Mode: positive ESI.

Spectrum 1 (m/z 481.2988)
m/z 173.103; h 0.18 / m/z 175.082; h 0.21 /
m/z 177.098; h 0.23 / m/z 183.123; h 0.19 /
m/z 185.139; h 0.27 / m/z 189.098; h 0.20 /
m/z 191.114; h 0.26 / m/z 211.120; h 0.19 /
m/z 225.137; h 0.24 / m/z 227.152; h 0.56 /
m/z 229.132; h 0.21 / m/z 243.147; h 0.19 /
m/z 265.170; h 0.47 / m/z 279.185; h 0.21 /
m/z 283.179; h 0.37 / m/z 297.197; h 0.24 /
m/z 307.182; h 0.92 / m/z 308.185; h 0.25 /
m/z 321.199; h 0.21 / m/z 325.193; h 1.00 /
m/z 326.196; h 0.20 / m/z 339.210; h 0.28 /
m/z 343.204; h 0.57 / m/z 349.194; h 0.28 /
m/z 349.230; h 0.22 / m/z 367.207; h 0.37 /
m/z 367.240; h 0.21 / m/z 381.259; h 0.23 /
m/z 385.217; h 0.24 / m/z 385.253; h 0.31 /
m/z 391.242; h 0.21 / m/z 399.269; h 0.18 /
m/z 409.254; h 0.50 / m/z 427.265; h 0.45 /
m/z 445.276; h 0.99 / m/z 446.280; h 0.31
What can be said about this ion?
Neutral losses: 2 H2O to 445.276, 3 H2O to 427.265. Formula: undetermined. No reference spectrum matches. Retention time: 241 s.

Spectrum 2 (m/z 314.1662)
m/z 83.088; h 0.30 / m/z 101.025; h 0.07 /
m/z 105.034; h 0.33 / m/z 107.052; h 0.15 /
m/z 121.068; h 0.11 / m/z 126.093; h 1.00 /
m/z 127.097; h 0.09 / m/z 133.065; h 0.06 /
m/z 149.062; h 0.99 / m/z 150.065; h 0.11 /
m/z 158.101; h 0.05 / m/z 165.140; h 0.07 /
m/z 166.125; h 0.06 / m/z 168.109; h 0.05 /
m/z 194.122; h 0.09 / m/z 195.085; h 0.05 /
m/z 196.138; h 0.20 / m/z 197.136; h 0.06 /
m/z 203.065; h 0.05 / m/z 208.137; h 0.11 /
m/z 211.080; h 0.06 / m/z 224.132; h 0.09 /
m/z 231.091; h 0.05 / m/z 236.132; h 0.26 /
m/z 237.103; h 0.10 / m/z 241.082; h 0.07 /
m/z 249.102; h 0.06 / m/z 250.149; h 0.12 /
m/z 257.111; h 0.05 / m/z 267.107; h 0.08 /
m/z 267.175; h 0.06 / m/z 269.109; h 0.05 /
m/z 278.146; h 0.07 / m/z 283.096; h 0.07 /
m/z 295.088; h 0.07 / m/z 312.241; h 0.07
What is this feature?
Neutral losses: CH2O2 + H2O to 250.149. By mass alone: 165.140 C10H17N2+, 126.093 C7H12NO+. Formula: undetermined. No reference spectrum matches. Retention time: 217 s.

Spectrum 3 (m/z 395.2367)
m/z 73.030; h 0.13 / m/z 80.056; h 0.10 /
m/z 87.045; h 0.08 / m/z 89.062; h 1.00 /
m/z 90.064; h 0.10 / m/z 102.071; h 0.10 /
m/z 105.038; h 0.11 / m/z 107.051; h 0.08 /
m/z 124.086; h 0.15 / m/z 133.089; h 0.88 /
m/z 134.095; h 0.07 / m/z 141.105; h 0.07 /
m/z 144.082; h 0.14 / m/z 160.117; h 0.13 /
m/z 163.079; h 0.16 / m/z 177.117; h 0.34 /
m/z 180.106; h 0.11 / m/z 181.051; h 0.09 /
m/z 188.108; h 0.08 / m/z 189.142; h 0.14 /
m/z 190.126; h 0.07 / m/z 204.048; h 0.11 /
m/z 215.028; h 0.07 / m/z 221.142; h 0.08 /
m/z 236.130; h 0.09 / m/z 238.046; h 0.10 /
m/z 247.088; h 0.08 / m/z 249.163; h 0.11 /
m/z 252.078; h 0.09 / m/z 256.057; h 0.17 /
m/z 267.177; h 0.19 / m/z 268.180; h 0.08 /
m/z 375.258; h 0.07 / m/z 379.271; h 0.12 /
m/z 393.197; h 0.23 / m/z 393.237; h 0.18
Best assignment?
By mass alone: 89.062 C4H9O2+, 87.045 C4H7O2+, 73.030 C3H5O2+. Formula: undetermined. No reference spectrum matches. Retention time: 219 s.

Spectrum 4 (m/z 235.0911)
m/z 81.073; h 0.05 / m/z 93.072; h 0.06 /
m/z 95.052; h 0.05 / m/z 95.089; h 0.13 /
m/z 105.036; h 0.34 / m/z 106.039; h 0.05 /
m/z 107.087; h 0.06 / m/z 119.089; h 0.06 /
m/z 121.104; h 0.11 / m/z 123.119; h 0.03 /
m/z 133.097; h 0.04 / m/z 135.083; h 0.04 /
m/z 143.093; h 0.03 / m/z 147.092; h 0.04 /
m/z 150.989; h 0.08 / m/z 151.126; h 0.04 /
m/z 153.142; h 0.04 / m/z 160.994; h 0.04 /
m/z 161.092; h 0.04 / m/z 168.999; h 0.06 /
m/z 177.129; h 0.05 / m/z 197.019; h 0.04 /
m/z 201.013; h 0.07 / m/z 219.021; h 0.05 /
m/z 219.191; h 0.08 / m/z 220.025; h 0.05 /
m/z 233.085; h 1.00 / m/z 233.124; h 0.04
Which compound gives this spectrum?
By mass alone: 107.087 C8H11+, 93.072 C7H9+. Formula: undetermined. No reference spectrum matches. Retention time: 224 s.

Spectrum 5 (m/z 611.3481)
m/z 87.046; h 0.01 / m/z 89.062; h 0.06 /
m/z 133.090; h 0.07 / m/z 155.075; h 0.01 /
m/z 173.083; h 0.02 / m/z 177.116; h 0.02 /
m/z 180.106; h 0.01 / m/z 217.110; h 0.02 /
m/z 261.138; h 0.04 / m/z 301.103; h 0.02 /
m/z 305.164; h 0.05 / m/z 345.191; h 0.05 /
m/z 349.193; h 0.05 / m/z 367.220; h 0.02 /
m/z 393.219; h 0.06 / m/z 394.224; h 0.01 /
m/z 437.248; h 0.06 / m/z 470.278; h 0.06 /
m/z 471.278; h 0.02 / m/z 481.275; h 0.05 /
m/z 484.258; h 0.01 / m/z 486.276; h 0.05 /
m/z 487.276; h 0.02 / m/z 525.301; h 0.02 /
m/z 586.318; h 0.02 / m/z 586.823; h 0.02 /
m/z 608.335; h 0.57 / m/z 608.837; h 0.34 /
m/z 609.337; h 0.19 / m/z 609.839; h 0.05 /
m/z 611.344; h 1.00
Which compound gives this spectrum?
Ion formula probably C33H47N4O7+. A better scan would help confirm this. Retention time: 227 s.

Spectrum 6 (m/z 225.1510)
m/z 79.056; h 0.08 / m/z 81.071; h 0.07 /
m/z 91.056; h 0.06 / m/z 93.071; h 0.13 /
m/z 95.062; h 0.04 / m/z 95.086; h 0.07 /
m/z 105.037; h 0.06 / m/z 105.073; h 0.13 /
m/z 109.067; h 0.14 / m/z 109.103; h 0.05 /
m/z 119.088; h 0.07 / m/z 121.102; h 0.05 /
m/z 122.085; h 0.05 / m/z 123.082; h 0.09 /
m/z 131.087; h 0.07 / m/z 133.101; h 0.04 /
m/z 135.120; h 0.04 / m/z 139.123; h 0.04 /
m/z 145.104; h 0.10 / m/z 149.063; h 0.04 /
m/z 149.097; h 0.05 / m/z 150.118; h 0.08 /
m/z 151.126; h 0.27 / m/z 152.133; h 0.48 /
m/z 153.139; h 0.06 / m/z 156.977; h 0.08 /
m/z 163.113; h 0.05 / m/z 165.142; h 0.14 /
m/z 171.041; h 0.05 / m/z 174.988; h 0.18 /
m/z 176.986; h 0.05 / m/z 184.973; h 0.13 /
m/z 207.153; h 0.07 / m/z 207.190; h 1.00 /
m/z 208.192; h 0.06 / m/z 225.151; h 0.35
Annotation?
Ion formula probably C13H21O3+. A better scan would help confirm this. Much of the strong signal is not assigned to this ion. Retention time: 217 s.

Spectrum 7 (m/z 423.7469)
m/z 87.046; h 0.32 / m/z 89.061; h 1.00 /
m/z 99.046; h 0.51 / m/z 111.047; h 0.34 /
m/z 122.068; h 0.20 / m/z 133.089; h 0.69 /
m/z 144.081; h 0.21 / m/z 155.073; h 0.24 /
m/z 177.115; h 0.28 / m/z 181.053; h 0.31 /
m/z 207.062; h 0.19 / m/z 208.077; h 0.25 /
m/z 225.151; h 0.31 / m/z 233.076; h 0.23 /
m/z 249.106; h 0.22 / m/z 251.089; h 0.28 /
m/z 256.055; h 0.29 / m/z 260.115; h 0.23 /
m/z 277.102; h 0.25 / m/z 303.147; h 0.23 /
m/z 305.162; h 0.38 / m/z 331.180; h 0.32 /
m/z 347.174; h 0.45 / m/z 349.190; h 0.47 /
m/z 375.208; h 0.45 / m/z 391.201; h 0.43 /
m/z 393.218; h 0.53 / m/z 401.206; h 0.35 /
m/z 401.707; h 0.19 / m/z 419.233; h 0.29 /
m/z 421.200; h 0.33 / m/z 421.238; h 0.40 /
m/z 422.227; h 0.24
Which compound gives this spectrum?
By mass alone: 99.046 C5H7O2+, 89.061 C4H9O2+, 87.046 C4H7O2+. Formula: undetermined. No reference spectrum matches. Retention time: 217 s.

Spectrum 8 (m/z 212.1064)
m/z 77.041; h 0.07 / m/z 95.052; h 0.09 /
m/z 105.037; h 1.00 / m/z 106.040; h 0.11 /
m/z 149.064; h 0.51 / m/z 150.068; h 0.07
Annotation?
Candidate ion formulas, none certain: C6H18N3O3S+ 0.46. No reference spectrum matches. Retention time: 222 s.

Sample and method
Organism or sample type: Homo sapiens
Instrument: impact
Study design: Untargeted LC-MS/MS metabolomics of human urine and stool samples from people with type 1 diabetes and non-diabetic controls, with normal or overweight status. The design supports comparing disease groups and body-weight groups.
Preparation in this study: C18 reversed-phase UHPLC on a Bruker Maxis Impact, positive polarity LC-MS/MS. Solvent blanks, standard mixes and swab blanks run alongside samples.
Material: Stool
Method: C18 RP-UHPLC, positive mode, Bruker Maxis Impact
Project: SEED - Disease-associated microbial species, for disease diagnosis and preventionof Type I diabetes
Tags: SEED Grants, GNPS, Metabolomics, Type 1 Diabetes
